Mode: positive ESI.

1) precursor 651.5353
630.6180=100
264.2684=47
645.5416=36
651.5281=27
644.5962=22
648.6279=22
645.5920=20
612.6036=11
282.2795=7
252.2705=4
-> Likely inorganic or metal-containing ion. Retention 8.5 min.

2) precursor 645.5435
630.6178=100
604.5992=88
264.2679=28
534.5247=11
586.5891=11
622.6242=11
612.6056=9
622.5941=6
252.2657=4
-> Composition C39H74NaO5+; not identified further. Another ion of the same compound would help confirm this. Retention 8.4 min.

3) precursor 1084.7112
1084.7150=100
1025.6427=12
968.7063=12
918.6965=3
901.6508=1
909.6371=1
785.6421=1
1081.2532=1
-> Likely the lipid PC 56:12 (C64H104NO8P, [M+K]+). Another ion of the same compound would help confirm this. Retention 8.3 min.

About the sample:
Sample origin: Mus musculus
Time: 1 year old
Genotype: Abca1/Abcg1 double knockout, rod specific
Material: retinal tissue
Data set: Metabolomics Workbench ST000682 - GNPS - Retinal tissue knockout to study efflux of cholesterol (AGCA1/G1 double KO - TY and LysM cre) - part II
Repository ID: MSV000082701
